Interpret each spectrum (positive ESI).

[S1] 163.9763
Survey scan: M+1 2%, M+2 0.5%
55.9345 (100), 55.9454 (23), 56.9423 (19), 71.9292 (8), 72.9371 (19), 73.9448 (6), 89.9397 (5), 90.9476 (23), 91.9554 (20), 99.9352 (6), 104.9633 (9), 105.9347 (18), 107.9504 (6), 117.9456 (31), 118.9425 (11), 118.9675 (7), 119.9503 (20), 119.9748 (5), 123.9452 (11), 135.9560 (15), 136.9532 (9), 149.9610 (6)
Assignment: Reads as inorganic or metal-containing ion. It comes off at 459 s. CE 60.

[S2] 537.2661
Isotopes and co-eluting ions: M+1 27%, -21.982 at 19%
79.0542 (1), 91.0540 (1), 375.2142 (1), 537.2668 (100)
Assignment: Ion formula probably C26H42NaO10+. It comes off at 461 s. CE 60.

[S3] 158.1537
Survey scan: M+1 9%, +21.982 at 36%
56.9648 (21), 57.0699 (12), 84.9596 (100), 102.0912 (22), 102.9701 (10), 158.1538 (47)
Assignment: Ion formula probably C9H20NO+. The call may need more than this one scan. Much of the strong signal is not assigned to this ion. It comes off at 461 s. CE 60.

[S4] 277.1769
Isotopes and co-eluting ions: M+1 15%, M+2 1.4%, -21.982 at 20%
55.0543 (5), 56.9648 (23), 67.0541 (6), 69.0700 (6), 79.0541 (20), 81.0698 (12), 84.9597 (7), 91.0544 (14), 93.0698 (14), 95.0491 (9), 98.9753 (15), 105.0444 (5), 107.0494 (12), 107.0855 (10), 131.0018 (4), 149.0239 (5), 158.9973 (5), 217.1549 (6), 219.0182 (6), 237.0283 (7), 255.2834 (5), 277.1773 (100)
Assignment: Ion formula probably C15H26NaO3+. May be an in-source fragment. It comes off at 462 s. CE 60.

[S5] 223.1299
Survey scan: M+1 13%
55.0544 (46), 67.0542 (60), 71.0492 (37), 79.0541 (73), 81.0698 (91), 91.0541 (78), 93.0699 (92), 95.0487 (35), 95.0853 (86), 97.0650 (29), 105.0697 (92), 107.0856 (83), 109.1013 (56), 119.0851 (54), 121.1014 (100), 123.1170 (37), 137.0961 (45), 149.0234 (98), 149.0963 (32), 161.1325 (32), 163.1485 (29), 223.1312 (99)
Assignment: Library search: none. No confident formula. Low-mass fragments fit 149.0963 C10H13O+, 123.1170 C9H15+, 109.1013 C8H13+, 95.0853 C7H11+, 81.0698 C6H9+, 71.0492 C4H7O+, 67.0542 C5H7+, 55.0544 C4H7+. It comes off at 463 s. CE 60.

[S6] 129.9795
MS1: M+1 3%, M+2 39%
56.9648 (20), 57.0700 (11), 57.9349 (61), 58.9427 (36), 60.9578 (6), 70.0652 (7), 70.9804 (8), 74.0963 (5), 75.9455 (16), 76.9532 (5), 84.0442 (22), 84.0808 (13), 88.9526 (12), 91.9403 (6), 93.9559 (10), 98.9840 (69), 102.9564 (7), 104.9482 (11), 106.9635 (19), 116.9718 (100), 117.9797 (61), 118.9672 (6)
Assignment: Reads as inorganic or metal-containing ion. It comes off at 465 s. CE 60.

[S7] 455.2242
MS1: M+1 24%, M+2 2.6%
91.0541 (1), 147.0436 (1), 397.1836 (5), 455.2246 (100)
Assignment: Ion formula probably C21H36NaO9+. It comes off at 467 s. CE 60.

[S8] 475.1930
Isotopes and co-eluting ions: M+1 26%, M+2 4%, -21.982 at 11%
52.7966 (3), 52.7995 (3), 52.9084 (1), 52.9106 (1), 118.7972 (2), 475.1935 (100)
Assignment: Ion formula probably C23H32NaO9+. This ion alone may not settle the call. It comes off at 469 s. CE 60.

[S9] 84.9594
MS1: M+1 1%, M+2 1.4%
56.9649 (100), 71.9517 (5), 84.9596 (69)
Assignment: Reads as inorganic or metal-containing ion. It comes off at 470 s. CE 60.

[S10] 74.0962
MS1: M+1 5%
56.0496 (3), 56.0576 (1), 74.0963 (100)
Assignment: Composition C4H12N+; not identified further. This scan alone may not settle the call. It comes off at 470 s. CE 60.

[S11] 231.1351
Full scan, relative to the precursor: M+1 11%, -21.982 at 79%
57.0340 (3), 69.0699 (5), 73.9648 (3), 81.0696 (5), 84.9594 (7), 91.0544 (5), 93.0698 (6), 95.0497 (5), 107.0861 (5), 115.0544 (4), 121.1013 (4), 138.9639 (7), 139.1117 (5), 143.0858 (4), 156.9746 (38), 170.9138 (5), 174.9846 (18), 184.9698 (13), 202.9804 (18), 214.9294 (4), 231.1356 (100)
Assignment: Reads as inorganic or metal-containing ion. It comes off at 471 s. CE 60.

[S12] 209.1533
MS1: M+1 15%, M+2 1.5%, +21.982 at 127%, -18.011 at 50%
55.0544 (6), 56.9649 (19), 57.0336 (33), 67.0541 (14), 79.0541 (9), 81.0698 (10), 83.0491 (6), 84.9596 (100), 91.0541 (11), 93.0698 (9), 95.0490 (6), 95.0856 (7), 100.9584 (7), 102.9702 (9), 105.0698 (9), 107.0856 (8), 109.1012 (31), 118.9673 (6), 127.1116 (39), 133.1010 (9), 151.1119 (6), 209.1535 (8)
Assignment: C13H21O2+; most likely C13H20O2 as [M+H]+. No structure assigned. It comes off at 471 s. CE 60.

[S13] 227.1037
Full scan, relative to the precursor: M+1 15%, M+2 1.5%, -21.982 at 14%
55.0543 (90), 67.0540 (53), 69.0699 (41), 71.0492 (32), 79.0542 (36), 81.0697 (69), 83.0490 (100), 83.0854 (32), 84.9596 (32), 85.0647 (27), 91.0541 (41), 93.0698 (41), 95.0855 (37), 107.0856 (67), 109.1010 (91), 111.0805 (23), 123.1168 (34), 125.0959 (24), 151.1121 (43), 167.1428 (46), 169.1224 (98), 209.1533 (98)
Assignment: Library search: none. No confident formula. Low-mass fragments fit 109.1010 C8H13+, 107.0856 C8H11+, 93.0698 C7H9+, 83.0490 C5H7O+, 81.0697 C6H9+, 69.0699 C5H9+, 67.0540 C5H7+, 55.0543 C4H7+. It comes off at 472 s. CE 60.

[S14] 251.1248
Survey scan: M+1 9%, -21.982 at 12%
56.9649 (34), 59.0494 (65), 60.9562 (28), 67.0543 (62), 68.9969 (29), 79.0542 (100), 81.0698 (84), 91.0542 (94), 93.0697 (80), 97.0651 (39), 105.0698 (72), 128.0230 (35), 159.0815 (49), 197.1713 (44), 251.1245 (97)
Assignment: Ion formula probably C12H20NaO4+. The call may need more than this one scan. It comes off at 472 s. CE 60.

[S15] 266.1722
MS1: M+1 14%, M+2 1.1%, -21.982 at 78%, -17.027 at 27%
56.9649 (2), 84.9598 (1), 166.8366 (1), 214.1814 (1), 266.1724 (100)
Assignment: Composition C13H25NNaO3+; not identified further. This ion alone may not settle the call. It comes off at 473 s. CE 60.

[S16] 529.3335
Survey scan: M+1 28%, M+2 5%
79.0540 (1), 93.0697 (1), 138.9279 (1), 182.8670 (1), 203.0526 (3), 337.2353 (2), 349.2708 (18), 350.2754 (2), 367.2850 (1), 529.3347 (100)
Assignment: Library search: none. Ranked ion formulas (unconfirmed): C26H50NaO9+ (71% of fragment height). Top candidate: [M+Na]+ of C26H50O9. Losses from the precursor: C6H12O6 to 349.2708. Low-mass fragments fit 93.0697 C7H9+. It comes off at 474 s. CE 60.

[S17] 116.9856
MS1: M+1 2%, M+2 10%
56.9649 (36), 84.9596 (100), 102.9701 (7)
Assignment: Reads as inorganic or metal-containing ion. It comes off at 474 s. CE 60.

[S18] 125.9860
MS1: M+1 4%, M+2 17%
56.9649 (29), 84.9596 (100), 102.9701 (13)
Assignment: Probably not a sample metabolite as such: calcium adduct ion, CaC3H4NO2+. It comes off at 474 s. CE 60.

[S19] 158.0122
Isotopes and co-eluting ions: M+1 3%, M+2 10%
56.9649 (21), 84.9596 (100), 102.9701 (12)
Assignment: Reads as inorganic or metal-containing ion. It comes off at 475 s. CE 60.

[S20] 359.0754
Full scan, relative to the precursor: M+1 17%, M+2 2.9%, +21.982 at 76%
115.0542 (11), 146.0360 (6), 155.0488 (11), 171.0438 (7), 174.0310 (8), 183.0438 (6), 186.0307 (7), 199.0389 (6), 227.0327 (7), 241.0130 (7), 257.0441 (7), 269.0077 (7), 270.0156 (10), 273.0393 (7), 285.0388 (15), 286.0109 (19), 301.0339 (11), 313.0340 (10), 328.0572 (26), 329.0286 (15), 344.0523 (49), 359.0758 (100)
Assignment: [M+H]+ of C18H14O8; a weak lead is COc1cc2c(=O)oc3c(OC)c(OC)cc4c(=O)oc(c1OC)c2c34 or something close to it. It comes off at 475 s. CE 60.
Structure candidates for C18H14O8 [M+H]+, most likely first: COc1cc2c(=O)oc3c(OC)c(OC)cc4c(=O)oc(c1OC)c2c34, p=0.13; something else, p=0.87

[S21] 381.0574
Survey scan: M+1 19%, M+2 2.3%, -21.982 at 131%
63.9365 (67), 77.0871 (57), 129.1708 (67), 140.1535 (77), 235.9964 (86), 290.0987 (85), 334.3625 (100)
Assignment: Composition C18H14NaO8+; not identified further. This ion alone may not settle the call. It comes off at 475 s. CE 60.

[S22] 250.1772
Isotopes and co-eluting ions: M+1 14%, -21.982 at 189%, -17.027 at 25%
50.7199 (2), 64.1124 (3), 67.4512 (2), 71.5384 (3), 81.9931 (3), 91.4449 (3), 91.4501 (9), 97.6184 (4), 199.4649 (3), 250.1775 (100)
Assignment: Composition C13H25NNaO2+; not identified further. This ion alone may not settle the call. It comes off at 477 s. CE 60.

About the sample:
Organism: Quercus ilex
Acquired on: Thermo Q Exactive Orbitrap
Method: positive mode
Time: day 12
Treatment: control (watered, not inoculated)
Material: leaf
This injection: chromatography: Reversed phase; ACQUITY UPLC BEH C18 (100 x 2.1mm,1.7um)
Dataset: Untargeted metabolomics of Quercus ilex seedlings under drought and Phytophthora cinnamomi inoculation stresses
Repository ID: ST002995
